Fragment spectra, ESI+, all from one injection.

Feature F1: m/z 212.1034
ion 43.0166: 11
ion 44.0490: 73 [C2H6N+ loss of C7H8N2O3]
ion 57.0323: 7
ion 61.9906: 4
ion 70.0641: 21 [C4H8N+ loss of C5H6N2O3]
ion 71.0478: 5
ion 85.0271: 5
ion 92.9905: 12
ion 95.0581: 5
ion 96.0793: 17
ion 103.0380: 7 [C4H7O3+ loss of C5H7N3]
ion 108.0436: 7 [C6H6NO+ loss of C3H8N2O2]
ion 110.0599: 36 [C6H8NO+ loss of C3H6N2O2]
ion 125.0705: 25 [C6H9N2O+ loss of C3H5NO2]
ion 138.1020: 9 [C7H12N3+ loss of C2H2O3]
ion 139.0390: 7 [C7H7O3+ loss of C2H7N3]
ion 141.0649: 9 [C6H9N2O2+ loss of C3H5NO]
ion 142.0874: 7
ion 166.0833: 7
ion 184.1063: 93
ion 194.0901: 4
ion 212.1030: 100 [precursor]
Result: Ion C9H14N3O3+, likely [M+H]+ of C9H13N3O3; structure open. RT = 1.3 min

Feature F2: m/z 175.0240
ion 43.0167: 31 [C2H3O+ loss of C4H4O5]
ion 68.9969: 100 [C3HO2+ loss of C3H6O4]
ion 111.0061: 22
ion 139.0011: 7
Result: Ion C6H7O6+, likely [M+H]+ of C6H6O6; structure open. RT = 1.3 min.
Structure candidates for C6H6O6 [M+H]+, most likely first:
  Aconitic acid, O=C(O)C=C(CC(=O)O)C(=O)O: 0.13
  none of these: 0.87

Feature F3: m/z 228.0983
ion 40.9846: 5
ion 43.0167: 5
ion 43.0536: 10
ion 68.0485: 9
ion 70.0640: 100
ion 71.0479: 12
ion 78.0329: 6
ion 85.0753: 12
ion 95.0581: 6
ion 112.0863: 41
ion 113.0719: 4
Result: Fragments with one fitting formula: 112.0863 C5H10N3+, 85.0753 C4H9N2+, 70.0640 C4H8N+, 43.0536 C3H7+. Possible markers: 70.0640 (proline immonium). Ranked ion formulas (unconfirmed): C9H14N3O4+ (80% of fragment height). RT = 1.4 min

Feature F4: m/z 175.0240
ion 41.0016: 4 [C2HO+ loss of C4H6O5]
ion 43.0168: 21 [C2H3O+ loss of C4H4O5]
ion 55.0172: 21 [C3H3O+ loss of C3H4O5]
ion 68.9967: 100 [C3HO2+ loss of C3H6O4]
ion 87.0073: 4 [C3H3O3+ loss of C3H4O3]
Result: Ion C6H7O6+, likely [M+H]+ of C6H6O6; structure open. A better scan would help confirm this. RT = 1.3 min.
Structure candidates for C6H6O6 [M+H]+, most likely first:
  Aconitic acid, O=C(O)C=C(CC(=O)O)C(=O)O: 0.11
  none of these: 0.89

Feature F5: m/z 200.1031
ion 43.0166: 78
ion 44.0491: 86 [C2H6N+ loss of C6H8N2O3]
ion 45.0341: 13 [C2H5O+ loss of C6H9N3O2]
ion 70.0638: 31
ion 71.0479: 7
ion 82.0634: 10
ion 86.0590: 13 [C4H8NO+ loss of C4H6N2O2]
ion 87.0433: 74 [C4H7O2+ loss of C4H7N3O]
ion 97.0746: 23
ion 109.0765: 10 [C6H9N2+ loss of C2H5NO3]
ion 111.0557: 32 [C5H7N2O+ loss of C3H7NO2]
ion 112.0856: 32
ion 112.1002: 7
ion 114.0660: 100 [C4H8N3O+ loss of C4H6O2]
ion 136.0754: 9
ion 137.0715: 21 [C7H9N2O+ loss of CH5NO2]
ion 154.0978: 60 [C7H12N3O+ loss of CH2O2]
ion 158.0923: 39 [C6H12N3O2+ loss of C2H2O]
ion 164.9939: 21
ion 182.0906: 10
ion 182.1225: 16
ion 200.1019: 21 [precursor]
Result: Tentative composition C8H14N3O3+. RT = 1.4 min

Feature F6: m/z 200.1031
ion 41.0377: 28 [C3H5+ loss of C5H9N3O3]
ion 43.0168: 44
ion 44.0491: 100 [C2H6N+ loss of C6H8N2O3]
ion 45.0326: 35 [C2H5O+ loss of C6H9N3O2]
ion 55.0533: 5 [C4H7+ loss of C4H7N3O3]
ion 56.0499: 17 [C3H6N+ loss of C5H8N2O3]
ion 67.0532: 5 [C5H7+ loss of C3H7N3O3]
ion 68.0474: 6
ion 69.0322: 35
ion 69.0432: 11
ion 70.0640: 30 [C4H8N+ loss of C4H6N2O3]
ion 72.0446: 5 [C3H6NO+ loss of C5H8N2O2]
ion 77.0368: 7
ion 87.0428: 17
ion 114.0658: 5 [C4H8N3O+ loss of C4H6O2]
ion 130.0847: 7
Result: Tentative composition C8H14N3O3+. A better scan would help confirm this. RT = 1.4 min

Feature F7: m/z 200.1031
ion 41.0379: 8 [C3H5+ loss of C5H9N3O3]
ion 43.0184: 9 [C2H3O+ loss of C6H11N3O2]
ion 44.0492: 100 [C2H6N+ loss of C6H8N2O3]
ion 45.0322: 31
ion 52.0164: 8
ion 53.0390: 4 [C4H5+ loss of C4H9N3O3]
ion 55.0526: 7
ion 58.0655: 7 [C3H8N+ loss of C5H6N2O3]
ion 68.0494: 6 [C4H6N+ loss of C4H8N2O3]
ion 69.0325: 11 [C4H5O+ loss of C4H9N3O2]
ion 69.0437: 8 [C3H5N2+ loss of C5H9NO3]
ion 70.0639: 59
ion 71.0681: 5
ion 72.0419: 5
ion 87.0429: 12
ion 95.0616: 5
Result: Tentative composition C8H14N3O3+. A better scan would help confirm this. RT = 1.4 min

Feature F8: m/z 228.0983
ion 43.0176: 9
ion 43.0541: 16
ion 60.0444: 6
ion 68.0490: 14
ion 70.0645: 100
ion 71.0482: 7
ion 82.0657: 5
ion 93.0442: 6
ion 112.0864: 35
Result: Fragments with one fitting formula: 93.0442 C5H5N2+, 70.0645 C4H8N+, 68.0490 C4H6N+, 60.0444 C2H6NO+, 43.0541 C3H7+, 43.0176 C2H3O+. Possible markers: 70.0645 (proline immonium). Ranked ion formulas (unconfirmed): C9H14N3O4+ (89% of fragment height). RT = 1.4 min

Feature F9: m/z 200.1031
ion 41.0378: 25 [C3H5+ loss of C5H9N3O3]
ion 43.0176: 47 [C2H3O+ loss of C6H11N3O2]
ion 43.0410: 9
ion 43.0545: 8 [C3H7+ loss of C5H7N3O3]
ion 44.0489: 100 [C2H6N+ loss of C6H8N2O3]
ion 44.9945: 6
ion 45.0318: 45
ion 69.0335: 36 [C4H5O+ loss of C4H9N3O2]
ion 70.0643: 16 [C4H8N+ loss of C4H6N2O3]
ion 72.0429: 7
ion 83.0588: 5
ion 86.0589: 12 [C4H8NO+ loss of C4H6N2O2]
ion 87.0429: 92
ion 94.0648: 6 [C6H8N+ loss of C2H6N2O3]
ion 109.0762: 7 [C6H9N2+ loss of C2H5NO3]
ion 111.0527: 7
Result: Tentative composition C8H14N3O3+. A better scan would help confirm this. RT = 1.3 min

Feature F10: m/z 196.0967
ion 41.0378: 28 [C3H5+ loss of C7H9NO3]
ion 42.0317: 6
ion 43.0165: 100
ion 44.9962: 8 [CHO2+ loss of C9H13NO]
ion 45.0330: 58 [C2H5O+ loss of C8H9NO2]
ion 55.0531: 90 [C4H7+ loss of C6H7NO3]
ion 59.0490: 7 [C3H7O+ loss of C7H7NO2]
ion 63.0214: 4
ion 67.0419: 7
ion 67.9334: 10
ion 68.0482: 12
ion 80.0500: 4 [C5H6N+ loss of C5H8O3]
ion 82.0643: 14 [C5H8N+ loss of C5H6O3]
ion 84.0809: 4 [C5H10N+ loss of C5H4O3]
ion 85.9442: 5
ion 94.0666: 6
ion 96.0446: 12 [C5H6NO+ loss of C5H8O2]
ion 110.0602: 21 [C6H8NO+ loss of C4H6O2]
ion 110.0711: 5
Result: Composition C10H14NO3+; not identified further. RT = 1.5 min

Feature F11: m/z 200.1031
ion 44.0491: 5 [C2H6N+ loss of C6H8N2O3]
ion 72.0800: 1 [C4H10N+ loss of C4H4N2O3]
ion 86.0590: 3 [C4H8NO+ loss of C4H6N2O2]
ion 86.0719: 1 [C3H8N3+ loss of C5H6O3]
ion 86.0943: 1
ion 87.0431: 3 [C4H7O2+ loss of C4H7N3O]
ion 94.0634: 2
ion 95.0592: 2 [C5H7N2+ loss of C3H7NO3]
ion 112.9912: 3
ion 114.0663: 23 [C4H8N3O+ loss of C4H6O2]
ion 140.0733: 1
ion 154.0959: 11
ion 154.1246: 3
ion 158.0910: 4
ion 159.0767: 4 [C6H11N2O3+ loss of C2H3N]
ion 182.0227: 2
ion 182.0910: 18 [C8H12N3O2+ loss of H2O]
ion 183.0753: 3 [C8H11N2O3+ loss of NH3]
ion 200.1025: 100 [precursor]
Result: Ion C8H14N3O3+, likely [M+H]+ of C8H13N3O3; structure open. RT = 1.4 min.
Structure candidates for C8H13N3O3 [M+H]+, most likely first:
  4-(2-imino-3-methyl-5-oxoimidazolidin-1-yl)butanoic acid, CN1CC(=O)N(CCCC(=O)O)C1=N: 0.18
  CN1CC(=O)NC1=NCCCC(=O)O (in silico): 0.03
  none of these: 0.79

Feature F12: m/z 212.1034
ion 43.0162: 9
ion 43.0534: 18 [C3H7+ loss of C6H7N3O3]
ion 44.0123: 8 [CH2NO+ loss of C8H12N2O2]
ion 44.0490: 100 [C2H6N+ loss of C7H8N2O3]
ion 53.0382: 8 [C4H5+ loss of C5H9N3O3]
ion 56.9644: 18
ion 57.0322: 5
ion 66.0338: 4 [C4H4N+ loss of C5H10N2O3]
ion 68.0478: 8
ion 68.9973: 15 [C3HO2+ loss of C6H13N3O]
ion 70.0641: 72 [C4H8N+ loss of C5H6N2O3]
ion 71.0479: 16
ion 90.0346: 4 [C6H4N+ loss of C3H10N2O3]
ion 110.0601: 10 [C6H8NO+ loss of C3H6N2O2]
ion 121.0735: 12
ion 124.0850: 4
Result: Tentative composition C9H14N3O3+. RT = 1.4 min

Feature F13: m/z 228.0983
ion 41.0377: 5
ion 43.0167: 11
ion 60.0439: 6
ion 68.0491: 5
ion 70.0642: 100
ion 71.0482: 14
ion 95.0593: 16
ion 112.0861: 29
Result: Fragments with one fitting formula: 112.0861 C5H10N3+, 70.0642 C4H8N+, 68.0491 C4H6N+, 60.0439 C2H6NO+, 41.0377 C3H5+. Possible markers: 70.0642 (proline immonium). Ranked ion formulas (unconfirmed): C9H14N3O4+ (82% of fragment height). RT = 1.4 min

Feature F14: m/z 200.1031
ion 41.0377: 11 [C3H5+ loss of C5H9N3O3]
ion 43.0171: 24 [C2H3O+ loss of C6H11N3O2]
ion 44.0490: 100 [C2H6N+ loss of C6H8N2O3]
ion 45.0323: 24
ion 56.0481: 13
ion 68.0503: 5 [C4H6N+ loss of C4H8N2O3]
ion 69.0328: 11 [C4H5O+ loss of C4H9N3O2]
ion 69.0433: 4
ion 86.0604: 12 [C4H8NO+ loss of C4H6N2O2]
ion 87.0433: 9 [C4H7O2+ loss of C4H7N3O]
Result: Tentative composition C8H14N3O3+. A better scan would help confirm this. RT = 1.3 min

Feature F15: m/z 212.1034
ion 41.0377: 18 [C3H5+ loss of C6H9N3O3]
ion 43.0161: 16
ion 43.0541: 14 [C3H7+ loss of C6H7N3O3]
ion 44.0125: 19 [CH2NO+ loss of C8H12N2O2]
ion 44.0490: 100 [C2H6N+ loss of C7H8N2O3]
ion 46.9859: 6
ion 53.0380: 8 [C4H5+ loss of C5H9N3O3]
ion 54.0320: 8
ion 56.9644: 10
ion 57.0323: 18
ion 68.0477: 21
ion 68.9977: 6 [C3HO2+ loss of C6H13N3O]
ion 70.0643: 70 [C4H8N+ loss of C5H6N2O3]
ion 71.0481: 24 [C4H7O+ loss of C5H7N3O2]
ion 79.0544: 9 [C6H7+ loss of C3H7N3O3]
ion 80.0478: 6
ion 95.0584: 6
ion 96.0819: 11
ion 99.0420: 5
ion 110.0601: 14 [C6H8NO+ loss of C3H6N2O2]
ion 125.0687: 9
ion 134.0576: 7
Result: Tentative composition C9H14N3O3+. RT = 1.4 min

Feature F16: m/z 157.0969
ion 70.0638: 12
ion 115.0859: 100 [C5H11N2O+ loss of C2H2O]
ion 139.0851: 10
ion 157.0957: 10 [precursor]
Result: Ion C7H13N2O2+, likely [M+H]+ of C7H12N2O2; structure open. RT = 1.5 min.
Structure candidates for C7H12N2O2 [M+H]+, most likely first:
  CC(=O)NC1CCCNC1=O: 0.33
  none of these: 0.67

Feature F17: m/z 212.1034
ion 40.9846: 7
ion 41.0377: 5 [C3H5+ loss of C6H9N3O3]
ion 43.0538: 13 [C3H7+ loss of C6H7N3O3]
ion 44.0125: 8 [CH2NO+ loss of C8H12N2O2]
ion 44.0490: 100 [C2H6N+ loss of C7H8N2O3]
ion 53.0382: 5 [C4H5+ loss of C5H9N3O3]
ion 55.0287: 7 [C2H3N2+ loss of C7H11NO3]
ion 56.9645: 12
ion 57.0331: 9 [C3H5O+ loss of C6H9N3O2]
ion 68.0503: 4 [C4H6N+ loss of C5H8N2O3]
ion 68.9959: 9
ion 69.0436: 7 [C3H5N2+ loss of C6H9NO3]
ion 70.0640: 79 [C4H8N+ loss of C5H6N2O3]
ion 71.0480: 30
ion 81.0430: 5
ion 83.0588: 6
ion 84.0793: 5
ion 96.0809: 11 [C6H10N+ loss of C3H4N2O3]
ion 110.0602: 5 [C6H8NO+ loss of C3H6N2O2]
ion 125.0687: 8
ion 151.1227: 4
ion 166.0837: 5
Result: Tentative composition C9H14N3O3+. RT = 1.4 min

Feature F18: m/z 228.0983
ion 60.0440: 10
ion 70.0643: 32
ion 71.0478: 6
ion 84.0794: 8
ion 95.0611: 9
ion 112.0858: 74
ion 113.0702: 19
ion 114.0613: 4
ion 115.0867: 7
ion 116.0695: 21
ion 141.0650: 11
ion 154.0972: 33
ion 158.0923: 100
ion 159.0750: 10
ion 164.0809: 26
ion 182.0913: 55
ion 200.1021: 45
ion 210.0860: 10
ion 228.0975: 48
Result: Precursor loses C2H2O3 to 154.0972. Ranked ion formulas (unconfirmed): C9H14N3O4+ (89% of fragment height). The first would be C9H13N3O4 as [M+H]+. Assuming C9H14N3O4+: assigned ions: 210.0860 C9H12N3O3+, 200.1021 C8H14N3O3+, 182.0913 C8H12N3O2+, 164.0809 C8H10N3O+, 158.0923 C6H12N3O2+, 154.0972 C7H12N3O+, 141.0650 C6H9N2O2+, 116.0695 C5H10NO2+, 115.0867 C5H11N2O+, 113.0702 C5H9N2O+, 112.0858 C5H10N3+, 95.0611 C5H7N2+, 70.0643 C4H8N+, 60.0440 C2H6NO+. RT = 1.3 min

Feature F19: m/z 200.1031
ion 43.0166: 40
ion 44.0490: 100 [C2H6N+ loss of C6H8N2O3]
ion 45.0320: 30
ion 57.0323: 5
ion 69.0329: 6 [C4H5O+ loss of C4H9N3O2]
ion 70.0638: 4
ion 86.0590: 21 [C4H8NO+ loss of C4H6N2O2]
ion 87.0431: 96 [C4H7O2+ loss of C4H7N3O]
ion 111.0544: 14 [C5H7N2O+ loss of C3H7NO2]
ion 112.0855: 7
ion 114.0655: 16 [C4H8N3O+ loss of C4H6O2]
ion 115.0863: 5 [C5H11N2O+ loss of C3H3NO2]
ion 122.0961: 5
ion 123.0785: 5
ion 137.0708: 20 [C7H9N2O+ loss of CH5NO2]
ion 138.1006: 8
ion 154.0963: 73 [C7H12N3O+ loss of CH2O2]
ion 158.0930: 5 [C6H12N3O2+ loss of C2H2O]
ion 182.0909: 18 [C8H12N3O2+ loss of H2O]
ion 200.1019: 14 [precursor]
Result: Tentative composition C8H14N3O3+. RT = 1.3 min

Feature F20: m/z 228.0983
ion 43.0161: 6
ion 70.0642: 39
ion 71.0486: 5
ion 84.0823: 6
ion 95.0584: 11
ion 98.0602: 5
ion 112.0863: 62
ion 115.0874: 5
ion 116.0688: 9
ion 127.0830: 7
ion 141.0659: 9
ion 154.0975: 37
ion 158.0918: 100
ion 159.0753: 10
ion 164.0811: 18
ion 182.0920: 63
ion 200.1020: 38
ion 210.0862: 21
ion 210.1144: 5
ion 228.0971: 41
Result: Precursor loses C2H2O3 to 154.0975. Ranked ion formulas (unconfirmed): C9H14N3O4+ (84% of fragment height). The first would be C9H13N3O4 as [M+H]+. Assuming C9H14N3O4+: peaks explained: 210.0862 C9H12N3O3+, 200.1020 C8H14N3O3+, 182.0920 C8H12N3O2+, 164.0811 C8H10N3O+, 159.0753 C6H11N2O3+, 158.0918 C6H12N3O2+, 154.0975 C7H12N3O+, 141.0659 C6H9N2O2+, 115.0874 C5H11N2O+, 112.0863 C5H10N3+, 98.0602 C5H8NO+, 71.0486 C4H7O+, 70.0642 C4H8N+. RT = 1.4 min

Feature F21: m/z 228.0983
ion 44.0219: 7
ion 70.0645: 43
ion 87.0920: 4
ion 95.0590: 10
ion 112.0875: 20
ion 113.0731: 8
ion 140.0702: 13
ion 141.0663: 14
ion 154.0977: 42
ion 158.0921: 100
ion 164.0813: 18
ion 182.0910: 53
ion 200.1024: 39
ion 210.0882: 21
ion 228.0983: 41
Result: Precursor loses H2O to 210.0882, C2H2O3 to 154.0977. Ranked ion formulas (unconfirmed): C9H14N3O4+ (79% of fragment height). The first would be C9H13N3O4 as [M+H]+. Assuming C9H14N3O4+: fragments: 210.0882 C9H12N3O3+, 200.1024 C8H14N3O3+, 182.0910 C8H12N3O2+, 164.0813 C8H10N3O+, 158.0921 C6H12N3O2+, 154.0977 C7H12N3O+, 141.0663 C6H9N2O2+, 140.0702 C7H10NO2+, 112.0875 C5H10N3+, 87.0920 C4H11N2+, 70.0645 C4H8N+. RT = 1.4 min

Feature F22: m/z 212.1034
ion 44.0491: 47 [C2H6N+ loss of C7H8N2O3]
ion 70.0645: 8 [C4H8N+ loss of C5H6N2O3]
ion 70.9972: 6
ion 71.0478: 7
ion 85.0274: 11 [C4H5O2+ loss of C5H9N3O]
ion 96.0794: 12
ion 96.9953: 5
ion 99.0898: 9
ion 103.0369: 11
ion 110.0597: 19 [C6H8NO+ loss of C3H6N2O2]
ion 114.0895: 7
ion 116.0686: 6
ion 125.0698: 16 [C6H9N2O+ loss of C3H5NO2]
ion 137.0545: 5
ion 138.1014: 16 [C7H12N3+ loss of C2H2O3]
ion 142.0848: 16
ion 152.0818: 6 [C7H10N3O+ loss of C2H4O2]
ion 166.0848: 21
ion 176.0681: 5
ion 184.1067: 100 [C8H14N3O2+ loss of CO]
ion 194.0916: 7 [C9H12N3O2+ loss of H2O]
ion 212.1029: 83 [precursor]
Result: Ion C9H14N3O3+, likely [M+H]+ of C9H13N3O3; structure open. RT = 1.4 min

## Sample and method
Species: Penicillium atrosanguineum
Mass spectrometer: 6545 Q-TOF LC/MS
Preparation in this study: Fungal culture extracts analysed by LC-MS on an Agilent 6545 Q-TOF.
Title: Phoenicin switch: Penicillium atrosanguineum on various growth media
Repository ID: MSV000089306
